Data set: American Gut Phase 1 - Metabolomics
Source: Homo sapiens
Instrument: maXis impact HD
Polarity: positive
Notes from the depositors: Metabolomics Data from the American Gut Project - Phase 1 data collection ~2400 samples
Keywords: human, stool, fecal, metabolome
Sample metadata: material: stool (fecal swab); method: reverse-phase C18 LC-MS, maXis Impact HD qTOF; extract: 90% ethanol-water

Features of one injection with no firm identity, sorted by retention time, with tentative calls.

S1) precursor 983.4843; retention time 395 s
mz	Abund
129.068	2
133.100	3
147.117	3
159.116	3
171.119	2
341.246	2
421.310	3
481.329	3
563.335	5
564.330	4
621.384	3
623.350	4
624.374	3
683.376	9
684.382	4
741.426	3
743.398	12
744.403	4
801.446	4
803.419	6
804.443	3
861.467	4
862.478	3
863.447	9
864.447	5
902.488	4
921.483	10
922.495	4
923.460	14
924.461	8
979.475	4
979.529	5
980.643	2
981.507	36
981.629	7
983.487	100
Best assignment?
Mass differences fit C2H4O2 to 923.460, C6H12O6 to 803.419. Best ion formula, uncertain: C47H76NaO20+. This scan alone may not settle the call. (p = 0.82)

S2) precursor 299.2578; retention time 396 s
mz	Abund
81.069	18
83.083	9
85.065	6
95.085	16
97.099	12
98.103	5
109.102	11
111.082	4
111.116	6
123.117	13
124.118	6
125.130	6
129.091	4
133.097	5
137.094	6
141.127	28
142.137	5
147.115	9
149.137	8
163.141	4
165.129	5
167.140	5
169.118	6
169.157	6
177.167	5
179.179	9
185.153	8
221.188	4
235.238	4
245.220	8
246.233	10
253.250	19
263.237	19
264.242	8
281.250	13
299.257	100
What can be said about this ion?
Mass differences fit 2 H2O to 263.237. The ion is C18H35O3+. This scan alone may not settle the call.

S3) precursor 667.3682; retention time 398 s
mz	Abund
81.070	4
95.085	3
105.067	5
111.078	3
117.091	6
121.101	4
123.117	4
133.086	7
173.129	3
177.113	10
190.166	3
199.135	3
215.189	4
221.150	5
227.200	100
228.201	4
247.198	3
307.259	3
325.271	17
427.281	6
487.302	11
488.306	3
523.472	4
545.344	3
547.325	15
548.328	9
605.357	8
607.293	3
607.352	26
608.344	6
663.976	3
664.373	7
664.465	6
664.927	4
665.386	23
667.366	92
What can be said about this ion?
Mass differences fit C6H12O6 to 487.302. Fragments with one fitting formula: 133.086 C6H13O3+.

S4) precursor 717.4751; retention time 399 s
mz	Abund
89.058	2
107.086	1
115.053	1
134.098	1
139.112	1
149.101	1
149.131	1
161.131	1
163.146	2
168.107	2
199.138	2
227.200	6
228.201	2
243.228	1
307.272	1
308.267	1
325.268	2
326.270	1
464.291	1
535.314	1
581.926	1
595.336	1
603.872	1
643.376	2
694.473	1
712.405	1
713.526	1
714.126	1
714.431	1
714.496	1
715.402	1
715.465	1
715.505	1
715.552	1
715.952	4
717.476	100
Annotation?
Best ion formula, uncertain: C38H69O12+. This scan alone may not settle the call.

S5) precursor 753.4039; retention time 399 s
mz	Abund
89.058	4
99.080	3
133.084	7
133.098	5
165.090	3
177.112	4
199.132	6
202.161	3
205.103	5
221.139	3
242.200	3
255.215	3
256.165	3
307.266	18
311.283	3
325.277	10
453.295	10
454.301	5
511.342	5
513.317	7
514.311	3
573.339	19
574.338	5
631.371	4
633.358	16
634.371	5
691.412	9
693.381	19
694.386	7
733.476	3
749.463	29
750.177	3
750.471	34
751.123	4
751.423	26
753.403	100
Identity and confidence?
Mass differences fit C2H4O2 to 693.381, C6H12O6 to 573.339.

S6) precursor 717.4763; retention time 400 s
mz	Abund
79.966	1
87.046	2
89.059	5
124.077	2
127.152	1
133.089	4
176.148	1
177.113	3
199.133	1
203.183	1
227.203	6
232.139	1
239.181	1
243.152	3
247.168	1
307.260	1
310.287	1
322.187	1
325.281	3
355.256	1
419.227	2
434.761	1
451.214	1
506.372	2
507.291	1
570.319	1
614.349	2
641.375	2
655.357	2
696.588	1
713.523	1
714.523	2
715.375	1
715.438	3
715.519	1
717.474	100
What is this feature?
Best ion formula, uncertain: C38H69O12+. This scan alone may not settle the call.

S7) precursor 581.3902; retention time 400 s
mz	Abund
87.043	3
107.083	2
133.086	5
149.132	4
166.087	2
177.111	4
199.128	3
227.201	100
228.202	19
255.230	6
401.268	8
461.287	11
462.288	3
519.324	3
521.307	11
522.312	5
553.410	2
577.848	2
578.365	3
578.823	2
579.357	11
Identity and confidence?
Tentatively CCCCCCCCCCCC(=O)OCCOCCOCCOCCOCCOCCOCCOCCC(=O)O or a related isomer (C29H56O11, [M+H]+). (p = 0.51).
Candidates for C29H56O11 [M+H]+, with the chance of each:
35% CCCCCCCCCCCC(=O)OCCOCCOCCOCCOCCOCCOCCOCCC(=O)O
14% CCCCCCCCCCCC(=O)OCCOCCOCCOCCOCCOCCOCCOCC(=O)OC
51% none of these

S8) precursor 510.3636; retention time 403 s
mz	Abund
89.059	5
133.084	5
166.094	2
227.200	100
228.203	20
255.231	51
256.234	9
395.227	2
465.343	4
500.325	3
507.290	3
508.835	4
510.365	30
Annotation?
Best ion formula, uncertain: C25H52NO9+. (p = 0.66).
Candidates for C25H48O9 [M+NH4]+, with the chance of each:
42% CCCCCCCCCCCC(=O)OCCOCCOCCOCCOCCOCC(=O)OC
12% CCCCCCCCCCCC(=O)OCCOCCOCCOCCOCCOCCC(=O)O
46% none of these

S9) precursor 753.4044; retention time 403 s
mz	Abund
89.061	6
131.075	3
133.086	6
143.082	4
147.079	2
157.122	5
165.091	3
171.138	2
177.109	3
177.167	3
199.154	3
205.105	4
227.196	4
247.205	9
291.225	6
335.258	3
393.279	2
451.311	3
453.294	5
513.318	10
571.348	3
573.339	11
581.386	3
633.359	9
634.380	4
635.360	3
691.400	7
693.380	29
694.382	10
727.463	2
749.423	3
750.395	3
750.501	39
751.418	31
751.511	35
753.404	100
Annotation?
Mass differences fit C2H4O2 to 693.380, C6H12O6 to 573.339. Fragments with one fitting formula: 157.122 C9H17O2+, 133.086 C6H13O3+.

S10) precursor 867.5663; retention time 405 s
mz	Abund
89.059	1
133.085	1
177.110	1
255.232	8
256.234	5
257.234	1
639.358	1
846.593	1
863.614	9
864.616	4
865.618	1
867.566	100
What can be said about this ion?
Best ion formula, uncertain: C42H84NaO16+. This ion alone may not settle the call.

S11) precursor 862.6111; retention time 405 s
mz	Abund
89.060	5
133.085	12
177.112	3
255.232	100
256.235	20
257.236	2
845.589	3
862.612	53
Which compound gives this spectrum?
[M+NH4]+ of C42H84O16; probably CCCCCCCCCCCCCC(=O)OCCOCCOCCOCCOCCOCCOCCOCCOCCOCCOCCOCCOCCOCCO or a near isomer. (p = 0.78).
Candidates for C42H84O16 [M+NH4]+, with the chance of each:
78% CCCCCCCCCCCCCC(=O)OCCOCCOCCOCCOCCOCCOCCOCCOCCOCCOCCOCCOCCOCCO
22% none of these

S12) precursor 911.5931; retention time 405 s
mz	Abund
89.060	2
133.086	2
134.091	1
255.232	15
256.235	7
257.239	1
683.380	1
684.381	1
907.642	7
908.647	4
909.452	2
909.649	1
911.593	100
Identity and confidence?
[M+Na]+ of C44H88O17; probably CCCCCCCCCCCCCC(=O)OCCOCCOCCOCCOCCOCCOCCOCCOCCOCCOCCOCCOCCOCCOCCO or a near isomer.

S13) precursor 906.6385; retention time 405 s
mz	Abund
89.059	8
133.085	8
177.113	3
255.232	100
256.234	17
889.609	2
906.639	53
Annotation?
[M+NH4]+ of C44H88O17; probably CCCCCCCCCCCCCC(=O)OCCOCCOCCOCCOCCOCCOCCOCCOCCOCCOCCOCCOCCOCCOCCO or a near isomer. (p = 0.78).
Candidates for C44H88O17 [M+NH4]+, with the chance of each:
78% CCCCCCCCCCCCCC(=O)OCCOCCOCCOCCOCCOCCOCCOCCOCCOCCOCCOCCOCCOCCOCCO
22% none of these

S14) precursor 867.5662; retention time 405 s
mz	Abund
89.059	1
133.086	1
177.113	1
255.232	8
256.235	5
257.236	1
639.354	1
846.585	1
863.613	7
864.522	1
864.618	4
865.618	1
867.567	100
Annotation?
Best ion formula, uncertain: C42H84NaO16+. This ion alone may not settle the call.

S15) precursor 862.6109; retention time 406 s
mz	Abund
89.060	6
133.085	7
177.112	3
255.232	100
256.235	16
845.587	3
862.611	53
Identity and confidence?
[M+NH4]+ of C42H84O16; probably CCCCCCCCCCCCCC(=O)OCCOCCOCCOCCOCCOCCOCCOCCOCCOCCOCCOCCOCCOCCO or a near isomer. Likely class: Fatty Acyls. (p = 0.78).
Candidates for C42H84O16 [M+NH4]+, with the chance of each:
78% CCCCCCCCCCCCCC(=O)OCCOCCOCCOCCOCCOCCOCCOCCOCCOCCOCCOCCOCCOCCO
22% none of these

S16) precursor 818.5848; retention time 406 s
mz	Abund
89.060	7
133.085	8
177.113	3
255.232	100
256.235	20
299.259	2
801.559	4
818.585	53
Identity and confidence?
[M+NH4]+ of C40H80O15; probably CCCCCCCCCCCCCC(=O)OCCOCCOCCOCCOCCOCCOCCOCCOCCOCCOCCOCCOCCO or a near isomer. Likely class: Fatty Acyls. (p = 0.78).
Candidates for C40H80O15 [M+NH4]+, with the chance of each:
78% CCCCCCCCCCCCCC(=O)OCCOCCOCCOCCOCCOCCOCCOCCOCCOCCOCCOCCOCCO
22% none of these
